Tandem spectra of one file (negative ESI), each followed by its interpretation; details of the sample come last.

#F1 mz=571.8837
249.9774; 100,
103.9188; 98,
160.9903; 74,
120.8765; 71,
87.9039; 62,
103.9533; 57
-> Likely inorganic or metal-containing ion. (p = 0.65). tR 3444 s. Energy setting: 30.

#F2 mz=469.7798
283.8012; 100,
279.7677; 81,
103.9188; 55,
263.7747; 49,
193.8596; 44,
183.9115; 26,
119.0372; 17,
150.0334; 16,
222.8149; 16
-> Likely inorganic or metal-containing ion. (p = 0.80). tR 3445 s. Energy setting: 30.

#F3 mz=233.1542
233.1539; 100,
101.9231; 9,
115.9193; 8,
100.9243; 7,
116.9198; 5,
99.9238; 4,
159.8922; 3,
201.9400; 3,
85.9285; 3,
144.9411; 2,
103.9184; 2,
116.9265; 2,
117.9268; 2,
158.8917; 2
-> Likely inorganic or metal-containing ion. (p = 0.80). tR 3450 s. Energy setting: 30.

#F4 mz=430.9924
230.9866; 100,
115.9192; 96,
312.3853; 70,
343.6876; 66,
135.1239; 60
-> Likely inorganic or metal-containing ion. (p = 0.65). tR 3452 s. Energy setting: 30.

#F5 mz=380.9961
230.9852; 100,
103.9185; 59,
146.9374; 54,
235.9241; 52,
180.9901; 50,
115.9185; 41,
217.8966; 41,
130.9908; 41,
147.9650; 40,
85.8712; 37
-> Likely inorganic or metal-containing ion. (p = 0.65). tR 3452 s. Energy setting: 30.

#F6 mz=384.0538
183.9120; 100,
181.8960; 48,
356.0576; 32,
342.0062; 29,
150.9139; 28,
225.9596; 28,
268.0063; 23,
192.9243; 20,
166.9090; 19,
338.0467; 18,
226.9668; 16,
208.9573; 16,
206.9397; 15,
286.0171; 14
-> Likely inorganic or metal-containing ion. (p = 0.80). tR 3454 s. Energy setting: 30.

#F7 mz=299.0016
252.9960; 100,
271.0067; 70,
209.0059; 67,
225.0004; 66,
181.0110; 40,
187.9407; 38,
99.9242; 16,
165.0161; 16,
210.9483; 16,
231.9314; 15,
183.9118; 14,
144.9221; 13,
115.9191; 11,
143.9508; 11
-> Losses from the precursor: CO to 271.0067, CH2O2 to 252.9960. tR 3457 s. Energy setting: 30.

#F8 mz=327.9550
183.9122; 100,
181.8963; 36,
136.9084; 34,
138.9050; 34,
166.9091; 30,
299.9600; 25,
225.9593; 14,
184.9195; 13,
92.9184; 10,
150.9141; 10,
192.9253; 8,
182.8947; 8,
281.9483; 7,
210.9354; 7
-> Likely inorganic or metal-containing ion. (p = 0.80). tR 3459 s. Energy setting: 30.

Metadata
Species named by the depositors: Reticulitermes speratus
Mass spectrometer: Q Exactive
This injection: isolate: SQMC_MT548; tissue: Secondary queen midgut content; organism: Reticulitermes speratus
Repository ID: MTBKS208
